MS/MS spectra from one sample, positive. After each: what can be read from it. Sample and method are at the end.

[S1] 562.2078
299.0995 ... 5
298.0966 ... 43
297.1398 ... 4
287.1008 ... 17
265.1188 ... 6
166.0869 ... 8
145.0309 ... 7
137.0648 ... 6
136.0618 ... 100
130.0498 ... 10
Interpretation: Fragments with one fitting formula: 136.0618 C5H6N5+, 130.0498 C5H8NO3+. Observed at 69 s.

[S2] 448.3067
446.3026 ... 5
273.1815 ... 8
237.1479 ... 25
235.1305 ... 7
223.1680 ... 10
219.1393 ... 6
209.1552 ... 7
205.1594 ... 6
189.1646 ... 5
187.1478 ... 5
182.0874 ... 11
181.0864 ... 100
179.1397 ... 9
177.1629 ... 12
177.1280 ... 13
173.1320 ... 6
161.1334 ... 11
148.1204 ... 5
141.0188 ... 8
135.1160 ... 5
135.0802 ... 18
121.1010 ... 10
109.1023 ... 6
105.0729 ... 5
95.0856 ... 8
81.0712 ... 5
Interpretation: Ion formula probably C26H42NO5+. (p = 0.84). Observed at 251 s.
Annotated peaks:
- m/z 95.0856 C7H11+
- m/z 121.1010 C9H13+
- m/z 135.0802 C9H11O+
- m/z 135.1160 C10H15+
- m/z 141.0188 C6H5O4+
- m/z 173.1320 C13H17+
- m/z 177.1280 C12H17O+
- m/z 177.1629 C13H21+
- m/z 181.0864 C10H13O3+
- m/z 187.1478 C14H19+
- m/z 223.1680 C14H23O2+
- m/z 237.1479 C14H21O3+

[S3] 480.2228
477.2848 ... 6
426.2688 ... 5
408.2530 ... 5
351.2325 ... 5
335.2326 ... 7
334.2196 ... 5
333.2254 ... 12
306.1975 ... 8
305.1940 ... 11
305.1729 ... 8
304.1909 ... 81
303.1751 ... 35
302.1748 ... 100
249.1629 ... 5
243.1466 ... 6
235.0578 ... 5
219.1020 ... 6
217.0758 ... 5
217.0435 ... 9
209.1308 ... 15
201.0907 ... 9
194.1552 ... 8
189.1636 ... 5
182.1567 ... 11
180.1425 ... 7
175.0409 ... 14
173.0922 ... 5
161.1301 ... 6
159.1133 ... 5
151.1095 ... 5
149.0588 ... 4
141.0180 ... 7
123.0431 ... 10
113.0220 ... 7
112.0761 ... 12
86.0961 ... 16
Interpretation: Precursor loses C6H8O6 to 304.1909. Fragments with one fitting formula: 173.0922 C7H13N2O3+, 141.0180 C6H5O4+, 112.0761 C6H10NO+, 86.0961 C5H12N+. Observed at 257 s.

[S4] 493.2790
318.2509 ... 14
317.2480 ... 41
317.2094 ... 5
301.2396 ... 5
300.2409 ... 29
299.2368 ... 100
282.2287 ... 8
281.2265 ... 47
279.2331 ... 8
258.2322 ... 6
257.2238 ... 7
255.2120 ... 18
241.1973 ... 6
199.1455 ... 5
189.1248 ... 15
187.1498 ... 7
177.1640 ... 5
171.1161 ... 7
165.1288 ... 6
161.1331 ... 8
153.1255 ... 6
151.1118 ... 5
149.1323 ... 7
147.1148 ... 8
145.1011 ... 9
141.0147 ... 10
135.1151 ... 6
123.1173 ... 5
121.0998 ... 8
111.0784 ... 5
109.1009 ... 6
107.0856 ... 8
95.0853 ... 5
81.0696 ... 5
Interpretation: Fragments with one fitting formula: 171.1161 C13H15+, 149.1323 C11H17+, 145.1011 C11H13+, 109.1009 C8H13+, 107.0856 C8H11+, 95.0853 C7H11+. Observed at 295 s.

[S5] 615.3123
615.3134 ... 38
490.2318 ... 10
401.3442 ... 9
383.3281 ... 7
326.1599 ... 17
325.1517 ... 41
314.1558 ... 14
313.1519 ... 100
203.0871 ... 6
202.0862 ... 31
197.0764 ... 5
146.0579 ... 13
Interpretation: [M+Na]+ of C33H44N4O6, probably Urobilinogen, CCC1=C(C)C(Cc2[nH]c(Cc3[nH]c(CC4NC(=O)C(C)=C4CC)c(C)c3CCC(=O)O)c(CCC(=O)O)c2C)NC1=O. Likely class: Tetrapyrroles and derivatives. (p = 0.71). Observed at 314 s.
Annotated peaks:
- m/z 146.0579 C7H9NNaO+
- m/z 197.0764 C5H13N2O6+
- m/z 202.0862 C12H12NO2+
- m/z 313.1519 C16H22N2NaO3+
- m/z 325.1517 C17H22N2NaO3+
- m/z 326.1599 C16H24NO6+
- m/z 615.3134 precursor
Possible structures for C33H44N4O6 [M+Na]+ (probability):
- Urobilinogen, CCC1=C(C)C(Cc2[nH]c(Cc3[nH]c(CC4NC(=O)C(C)=C4CC)c(C)c3CCC(=O)O)c(CCC(=O)O)c2C)NC1=O 71%
- CCC1=C(C)C(Cc2[nH]c(Cc3[nH]c(CC4NC(=O)C(CC)=C4C)c(C)c3CCC(=O)O)c(CCC(=O)O)c2C)NC1=O 8%
- something else 21%

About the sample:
Sample origin: Homo sapiens
MS platform: maXis
Study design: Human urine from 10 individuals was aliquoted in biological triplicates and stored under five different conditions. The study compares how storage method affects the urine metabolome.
Sample metadata: treatment: storage in freezer for 3 months; material: urine
Study: Urine Storage Study 5.16.22
